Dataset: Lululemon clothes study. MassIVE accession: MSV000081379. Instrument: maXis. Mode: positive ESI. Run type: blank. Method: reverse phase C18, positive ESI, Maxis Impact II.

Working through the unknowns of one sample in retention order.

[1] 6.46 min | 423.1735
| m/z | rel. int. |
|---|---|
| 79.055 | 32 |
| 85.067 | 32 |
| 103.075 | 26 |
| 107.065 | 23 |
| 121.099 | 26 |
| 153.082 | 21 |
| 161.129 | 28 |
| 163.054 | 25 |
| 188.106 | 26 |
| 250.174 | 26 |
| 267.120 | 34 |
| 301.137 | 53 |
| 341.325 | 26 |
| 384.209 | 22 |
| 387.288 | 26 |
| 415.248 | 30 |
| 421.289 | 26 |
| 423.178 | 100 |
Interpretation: By mass alone: 79.055 C6H7+.

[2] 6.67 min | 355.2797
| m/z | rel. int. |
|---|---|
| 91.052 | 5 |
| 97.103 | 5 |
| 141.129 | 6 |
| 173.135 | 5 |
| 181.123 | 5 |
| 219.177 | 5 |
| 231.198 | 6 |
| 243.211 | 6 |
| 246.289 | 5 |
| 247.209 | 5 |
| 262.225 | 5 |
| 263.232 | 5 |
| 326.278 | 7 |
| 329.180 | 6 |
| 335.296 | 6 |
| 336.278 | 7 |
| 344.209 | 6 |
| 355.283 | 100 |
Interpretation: Best ion formula, uncertain: C21H39O4+. This scan alone may not settle the call.

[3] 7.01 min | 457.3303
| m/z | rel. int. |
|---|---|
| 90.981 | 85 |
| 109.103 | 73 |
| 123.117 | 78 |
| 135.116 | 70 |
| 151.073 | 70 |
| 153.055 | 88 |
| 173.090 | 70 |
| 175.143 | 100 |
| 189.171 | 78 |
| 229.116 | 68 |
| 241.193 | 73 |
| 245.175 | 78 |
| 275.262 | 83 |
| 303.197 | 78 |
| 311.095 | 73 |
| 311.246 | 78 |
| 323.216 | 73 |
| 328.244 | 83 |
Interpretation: Best ion formula, uncertain: C29H45O4+. This spectrum alone may not be enough to confirm it. Some main peaks are unassigned, so the spectrum may be mixed.

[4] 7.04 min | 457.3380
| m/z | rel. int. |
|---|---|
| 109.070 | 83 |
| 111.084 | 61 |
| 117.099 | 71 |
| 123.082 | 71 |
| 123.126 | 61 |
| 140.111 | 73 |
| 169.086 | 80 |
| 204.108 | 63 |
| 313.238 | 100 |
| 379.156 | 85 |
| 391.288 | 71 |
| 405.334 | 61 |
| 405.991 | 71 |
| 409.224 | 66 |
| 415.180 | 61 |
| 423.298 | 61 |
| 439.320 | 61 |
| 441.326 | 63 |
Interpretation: By mass alone: 123.082 C8H11O+.

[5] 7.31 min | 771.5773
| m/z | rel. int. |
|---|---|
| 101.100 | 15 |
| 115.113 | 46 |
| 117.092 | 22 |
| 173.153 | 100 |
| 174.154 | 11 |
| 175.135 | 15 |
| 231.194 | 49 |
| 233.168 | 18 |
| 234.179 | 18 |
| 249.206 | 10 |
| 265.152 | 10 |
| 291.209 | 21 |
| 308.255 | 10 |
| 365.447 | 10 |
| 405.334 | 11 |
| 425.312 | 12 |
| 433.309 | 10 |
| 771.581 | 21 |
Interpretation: Likely formula C40H82O13 ([M+H]+, ion C40H83O13+). Class: Organooxygen compounds. This scan alone may not settle the call. Estimated probability 0.84.
Assigned peaks: m/z 115.113 C7H15O+; m/z 117.092 C6H13O2+; m/z 173.153 C10H21O2+; m/z 175.135 C9H19O3+; m/z 231.194 C13H27O3+; m/z 249.206 C13H29O4+; m/z 291.209 C22H27+; m/z 405.334 C26H45O3+; m/z 425.312 C21H45O8+; m/z 771.581 C40H83O13+ (precursor)
Chance of each structure for C40H82O13 [M+H]+: CCCCOC(C)COC(C)COC(C)COC(C)COC(C)COC(C)COC(C)COC(C)COC(C)COC(C)COC(C)COC(C)CO 0.11; CCCCOCC(C)OCC(C)OCC(C)OCC(C)OCC(C)OCC(C)OCC(C)OCC(C)OCC(C)OCC(C)OCC(C)OCC(C)O 0.10; not listed 0.79

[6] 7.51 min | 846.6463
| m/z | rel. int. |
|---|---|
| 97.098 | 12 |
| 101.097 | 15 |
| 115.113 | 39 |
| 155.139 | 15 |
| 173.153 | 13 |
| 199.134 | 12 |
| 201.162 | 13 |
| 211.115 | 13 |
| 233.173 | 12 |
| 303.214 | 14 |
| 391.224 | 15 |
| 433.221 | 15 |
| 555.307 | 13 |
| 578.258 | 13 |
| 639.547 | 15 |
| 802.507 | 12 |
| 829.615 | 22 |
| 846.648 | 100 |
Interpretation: Best ion formula, uncertain: C43H92NO14+. Another ion of the same compound would help confirm this.

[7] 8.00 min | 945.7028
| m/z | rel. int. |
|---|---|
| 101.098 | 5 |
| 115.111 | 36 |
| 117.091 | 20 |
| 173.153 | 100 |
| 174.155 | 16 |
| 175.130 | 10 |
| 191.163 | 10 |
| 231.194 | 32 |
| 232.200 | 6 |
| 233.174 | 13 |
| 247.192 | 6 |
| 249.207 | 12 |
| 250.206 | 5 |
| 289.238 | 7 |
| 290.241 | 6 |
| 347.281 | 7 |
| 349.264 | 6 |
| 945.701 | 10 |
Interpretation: Best ion formula, uncertain: C49H101O16+. Class: Organooxygen compounds. Estimated probability 0.53.
Assigned peaks: m/z 115.111 C7H15O+; m/z 117.091 C6H13O2+; m/z 173.153 C10H21O2+; m/z 191.163 C10H23O3+; m/z 231.194 C13H27O3+; m/z 233.174 C12H25O4+; m/z 247.192 C13H27O4+; m/z 249.207 C13H29O4+; m/z 289.238 C16H33O4+; m/z 347.281 C19H39O5+; m/z 945.701 C49H101O16+ (precursor)
Chance of each structure for C49H100O16 [M+H]+: CCCCOC(C)COC(C)COC(C)COC(C)COC(C)COC(C)COC(C)COC(C)COC(C)COC(C)COC(C)COC(C)COC(C)COC(C)COC(C)CO 0.11; CCCCOCC(C)OCC(C)OCC(C)OCC(C)OCC(C)OCC(C)OCC(C)OCC(C)OCC(C)OCC(C)OCC(C)OCC(C)OCC(C)OCC(C)OCC(C)O (in silico) 0.07; CC(C)COC(C)COC(C)COC(C)COC(C)COC(C)COC(C)COC(C)COC(C)COC(C)COC(C)COC(C)COC(C)COC(C)COC(C)COC(C)CO 0.06; not listed 0.76

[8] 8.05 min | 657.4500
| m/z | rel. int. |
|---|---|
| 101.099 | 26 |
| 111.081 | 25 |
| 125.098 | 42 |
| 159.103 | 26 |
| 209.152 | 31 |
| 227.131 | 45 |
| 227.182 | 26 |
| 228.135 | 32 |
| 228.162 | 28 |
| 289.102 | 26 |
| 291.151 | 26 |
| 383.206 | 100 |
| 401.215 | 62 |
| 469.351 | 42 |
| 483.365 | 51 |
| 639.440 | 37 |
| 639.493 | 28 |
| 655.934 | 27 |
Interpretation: Best ion formula, uncertain: C36H65O10+. This scan alone may not settle the call.

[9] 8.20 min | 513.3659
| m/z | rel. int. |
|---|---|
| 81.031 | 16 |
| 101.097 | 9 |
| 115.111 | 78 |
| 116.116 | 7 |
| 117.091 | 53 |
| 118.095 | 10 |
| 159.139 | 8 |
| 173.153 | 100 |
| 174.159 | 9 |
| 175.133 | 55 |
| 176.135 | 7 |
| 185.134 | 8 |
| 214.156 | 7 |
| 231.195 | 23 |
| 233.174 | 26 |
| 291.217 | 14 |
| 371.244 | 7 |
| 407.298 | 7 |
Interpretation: Tentative formulas, best first: C31H49N2O4+, score 0.12.

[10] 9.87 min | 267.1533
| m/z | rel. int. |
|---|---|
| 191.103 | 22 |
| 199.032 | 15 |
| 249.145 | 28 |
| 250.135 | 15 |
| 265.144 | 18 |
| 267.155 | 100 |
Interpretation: Best ion formula, uncertain: C13H24NaO4+. This scan alone may not settle the call. Estimated probability 0.67.
Assigned peaks: m/z 191.103 C10H16NaO2+ loss of C3H8O2; m/z 249.145 C13H22NaO3+ loss of H2O; m/z 267.155 C13H24NaO4+ (precursor)
